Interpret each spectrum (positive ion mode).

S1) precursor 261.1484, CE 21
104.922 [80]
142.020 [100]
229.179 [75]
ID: Composition C16H21O3+; not identified further. This ion alone may not settle the call. Retention 18.2 min.

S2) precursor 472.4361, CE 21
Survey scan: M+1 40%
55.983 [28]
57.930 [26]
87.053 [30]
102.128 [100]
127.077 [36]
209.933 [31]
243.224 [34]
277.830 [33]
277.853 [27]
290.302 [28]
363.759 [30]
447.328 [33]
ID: Tentative composition C28H58NO4+. This scan alone may not settle the call. Some main peaks are unassigned, so the spectrum may be mixed. Retention 18.2 min.

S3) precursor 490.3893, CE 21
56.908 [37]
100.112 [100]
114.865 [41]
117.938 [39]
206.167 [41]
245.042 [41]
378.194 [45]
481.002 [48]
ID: Tentative composition C30H52NO4+. This scan alone may not settle the call. Some main peaks are unassigned, so the spectrum may be mixed. Retention 18.2 min.

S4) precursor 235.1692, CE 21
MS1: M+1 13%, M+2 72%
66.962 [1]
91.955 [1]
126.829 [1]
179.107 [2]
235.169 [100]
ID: Tentative composition C15H23O2+. Retention 18.3 min.

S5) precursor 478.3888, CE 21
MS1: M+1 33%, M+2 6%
71.086 [5] C5H11+
88.112 [100] C5H14N+
142.107 [3]
166.875 [3]
478.388 [9] C29H52NO4+ (precursor)
ID: Tentative composition C29H52NO4+. Retention 18.2 min.

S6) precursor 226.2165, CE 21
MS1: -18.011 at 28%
51.015 [2]
72.081 [3] C4H10N+
86.096 [4] C5H12N+
102.128 [4] C6H16N+
103.131 [2]
126.128 [9] C8H16N+
128.841 [2]
154.159 [4] C10H20N+
166.159 [5] C11H20N+
166.840 [2]
184.169 [5] C11H22NO+
226.217 [100] C14H28NO+ (precursor)
ID: Tentative composition C14H28NO+. Retention 18.2 min.

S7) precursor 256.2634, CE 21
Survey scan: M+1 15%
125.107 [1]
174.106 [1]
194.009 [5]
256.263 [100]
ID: Composition C16H34NO+; not identified further. Possibly formed in the source. Retention 18.2 min.

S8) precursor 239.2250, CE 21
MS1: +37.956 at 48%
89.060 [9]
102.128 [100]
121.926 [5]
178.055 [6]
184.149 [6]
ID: No confident match or formula. Retention 18.2 min.

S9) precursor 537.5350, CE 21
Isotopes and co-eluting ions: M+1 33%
99.909 [3]
134.937 [3]
149.044 [3]
179.854 [3]
222.107 [3]
281.295 [31] C18H37N2+
282.279 [57] C18H36NO+
299.306 [45] C18H39N2O+
319.902 [3]
420.251 [3]
421.985 [3]
487.587 [3]
537.535 [100] C34H69N2O2+ (precursor)
ID: [M+H]+ of C34H68N2O2; probably N-[2-(hexadecanoylamino)ethyl]hexadecanamide, CCCCCCCCCCCCCCCC(=O)NCCNC(=O)CCCCCCCCCCCCCCC or a near isomer. Retention 18.2 min.
Ranked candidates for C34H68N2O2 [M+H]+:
- N-[2-(hexadecanoylamino)ethyl]hexadecanamide, CCCCCCCCCCCCCCCC(=O)NCCNC(=O)CCCCCCCCCCCCCCC: 0.71
- 2-hexyl-N-[2-(2-hexyldecanoylamino)ethyl]decanamide, CCCCCCCCC(CCCCCC)C(=O)NCCNC(=O)C(CCCCCC)CCCCCCCC: 0.04
- other: 0.25

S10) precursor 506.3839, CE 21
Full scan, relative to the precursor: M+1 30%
88.112 [95] C5H14N+
102.128 [60] C6H16N+
116.107 [72] C6H14NO+
202.090 [100]
330.212 [57]
434.157 [60]
ID: Tentative composition C30H52NO5+. This scan alone may not settle the call. Retention 18.2 min.
Ranked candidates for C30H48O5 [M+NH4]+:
- Asiatic Acid, CC1CCC2(C(=O)O)CCC3(C)C(=CCC4C5(C)CC(O)C(O)C(C)(CO)C5CCC43C)C2C1C: 0.14
- other: 0.86

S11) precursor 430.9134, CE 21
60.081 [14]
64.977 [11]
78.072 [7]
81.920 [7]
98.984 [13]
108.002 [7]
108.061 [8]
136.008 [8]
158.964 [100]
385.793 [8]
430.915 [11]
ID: Reads as inorganic or metal-containing ion. This scan alone may not settle the call. The spectrum may be mixed. Retention 18.2 min.

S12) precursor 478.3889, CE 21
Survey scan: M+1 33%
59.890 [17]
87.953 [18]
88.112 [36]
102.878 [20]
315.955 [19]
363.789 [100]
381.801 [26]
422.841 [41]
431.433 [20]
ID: Tentative composition C29H52NO4+. This scan alone may not settle the call. Some main peaks are unassigned, so the spectrum may be mixed. Retention 18.2 min.

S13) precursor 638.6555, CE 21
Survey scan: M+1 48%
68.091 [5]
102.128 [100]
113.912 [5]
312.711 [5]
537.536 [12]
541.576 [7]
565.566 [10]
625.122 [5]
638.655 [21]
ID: Tentative formulas, best first: C40H84N3O2+, score 0.31. Retention 18.2 min.

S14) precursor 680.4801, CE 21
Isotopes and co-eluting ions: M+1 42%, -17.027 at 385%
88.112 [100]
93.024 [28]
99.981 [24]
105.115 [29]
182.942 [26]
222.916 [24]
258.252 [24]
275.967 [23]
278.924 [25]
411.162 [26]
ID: Composition C42H67NO4P+; not identified further. This ion alone may not settle the call. Some main peaks are unassigned, so the spectrum may be mixed. Retention 18.2 min.

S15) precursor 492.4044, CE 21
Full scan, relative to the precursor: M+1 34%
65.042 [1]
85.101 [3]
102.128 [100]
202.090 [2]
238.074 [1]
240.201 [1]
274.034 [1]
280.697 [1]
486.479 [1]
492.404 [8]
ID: Tentative composition C30H54NO4+. This scan alone may not settle the call. Retention 18.2 min.

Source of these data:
Species: Homo sapiens; human cytomegalovirus
Mass spectrometer: Thermo Orbitrap Exploris 240
Material: cultured primary fibroblast cells
Strain: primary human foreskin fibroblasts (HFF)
Treatment: HCMV infection with vehicle (water)
Time: 72 hours post infection
Method: positive mode, reversed phase C18
Sample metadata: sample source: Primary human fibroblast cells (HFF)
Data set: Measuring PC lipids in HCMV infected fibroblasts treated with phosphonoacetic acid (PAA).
